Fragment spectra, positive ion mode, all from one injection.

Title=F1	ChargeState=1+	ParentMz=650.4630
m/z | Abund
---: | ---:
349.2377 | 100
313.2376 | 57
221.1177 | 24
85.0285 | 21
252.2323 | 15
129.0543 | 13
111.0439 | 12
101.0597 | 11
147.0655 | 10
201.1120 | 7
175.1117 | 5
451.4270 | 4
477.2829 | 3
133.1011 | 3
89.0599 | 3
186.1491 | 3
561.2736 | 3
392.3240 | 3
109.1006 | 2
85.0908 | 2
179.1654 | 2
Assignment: Candidate ion formulas, none certain: C37H64NO8+ (score 0.81, explains 85%). Under C37H64NO8+: peaks explained: 349.2377 C21H33O4+, 313.2376 C18H33O4+, 252.2323 C16H30NO+, 221.1177 C13H17O3+, 201.1120 C10H17O4+, 175.1117 C12H15O+, 147.0655 C6H11O4+, 129.0543 C6H9O3+, 111.0439 C6H7O2+, 101.0597 C5H9O2+, 85.0285 C4H5O2+. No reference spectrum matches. Elutes at 11.5 min.

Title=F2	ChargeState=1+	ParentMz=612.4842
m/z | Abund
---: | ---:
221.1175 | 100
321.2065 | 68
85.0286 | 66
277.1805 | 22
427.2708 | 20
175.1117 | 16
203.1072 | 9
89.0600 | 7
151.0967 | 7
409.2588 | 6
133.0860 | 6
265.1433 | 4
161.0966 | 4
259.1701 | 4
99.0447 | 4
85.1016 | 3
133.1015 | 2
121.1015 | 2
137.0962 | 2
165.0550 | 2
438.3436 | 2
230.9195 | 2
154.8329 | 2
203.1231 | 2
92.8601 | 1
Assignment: Likely formula C35H62O7 ([M+NH4]+, ion C35H66NO7+). Elutes at 11.9 min.
Assigned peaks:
  85.0286 = C4H5O2+
  151.0967 = C6H15O4+
  175.1117 = C12H15O+
  203.1072 = C13H15O2+
  221.1175 = C13H17O3+
  277.1805 = C17H25O3+
  321.2065 = C19H29O4+

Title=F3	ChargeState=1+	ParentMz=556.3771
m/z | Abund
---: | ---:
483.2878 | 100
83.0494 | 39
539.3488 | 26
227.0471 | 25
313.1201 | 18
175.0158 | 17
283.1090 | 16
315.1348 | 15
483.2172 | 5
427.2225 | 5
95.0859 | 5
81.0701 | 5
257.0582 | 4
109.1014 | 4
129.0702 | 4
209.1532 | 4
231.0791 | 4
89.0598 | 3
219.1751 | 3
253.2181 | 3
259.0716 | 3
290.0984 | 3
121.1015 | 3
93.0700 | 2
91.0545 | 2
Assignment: Small ions: 83.0494 C5H7O+. Candidate ion formulas, none certain: C30H55NO6P+ (score 0.21, explains 88%). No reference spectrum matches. Elutes at 11.9 min.

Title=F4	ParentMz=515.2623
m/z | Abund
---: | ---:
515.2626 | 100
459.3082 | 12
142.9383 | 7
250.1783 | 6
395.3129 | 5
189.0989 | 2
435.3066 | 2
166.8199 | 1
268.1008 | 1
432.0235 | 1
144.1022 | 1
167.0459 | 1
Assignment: Neutral losses: SO3 to 435.3066. Small ions: 144.1022 C7H14NO2+. No confident formula. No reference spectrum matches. Elutes at 12.5 min.

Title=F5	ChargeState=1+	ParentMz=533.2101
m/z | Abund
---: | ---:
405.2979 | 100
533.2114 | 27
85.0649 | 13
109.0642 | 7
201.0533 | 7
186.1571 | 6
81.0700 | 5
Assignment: Small ions: 85.0649 C5H9O+, 81.0700 C6H9+. No confident formula. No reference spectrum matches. Elutes at 12.1 min.

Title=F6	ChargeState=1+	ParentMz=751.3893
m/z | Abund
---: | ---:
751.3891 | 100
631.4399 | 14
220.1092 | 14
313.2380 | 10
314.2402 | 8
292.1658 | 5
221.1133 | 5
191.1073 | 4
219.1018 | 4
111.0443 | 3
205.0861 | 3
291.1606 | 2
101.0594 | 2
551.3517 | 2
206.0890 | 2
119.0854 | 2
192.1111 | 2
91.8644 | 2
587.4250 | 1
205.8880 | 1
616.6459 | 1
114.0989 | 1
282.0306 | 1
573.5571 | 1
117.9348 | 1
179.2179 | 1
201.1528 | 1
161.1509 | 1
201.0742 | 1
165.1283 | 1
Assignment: Small ions: 119.0854 C9H11+, 111.0443 C6H7O2+, 101.0594 C5H9O2+. No confident formula. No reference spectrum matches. Elutes at 11.8 min.

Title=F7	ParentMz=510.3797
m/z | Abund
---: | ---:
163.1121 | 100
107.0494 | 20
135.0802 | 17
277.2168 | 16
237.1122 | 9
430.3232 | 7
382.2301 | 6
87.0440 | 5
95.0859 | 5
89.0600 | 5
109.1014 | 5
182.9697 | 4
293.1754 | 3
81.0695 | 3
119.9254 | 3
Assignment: Composition C29H52NO6+; not identified further. This scan alone may not settle the call. Elutes at 11.8 min.
Assigned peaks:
  87.0440 = C4H7O2+
  95.0859 = C7H11+
  107.0494 = C7H7O+
  109.1014 = C8H13+
  135.0802 = C9H11O+
  163.1121 = C11H15O+
  237.1122 = C13H17O4+
  277.2168 = C18H29O2+

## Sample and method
Source given for the study: environmental samples
Instrument: Q Exactive
Material: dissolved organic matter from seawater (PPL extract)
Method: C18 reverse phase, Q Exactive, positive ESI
Extract: solid phase extraction (PPL), methanol
Project: Lab ETNP 2017 and 2018
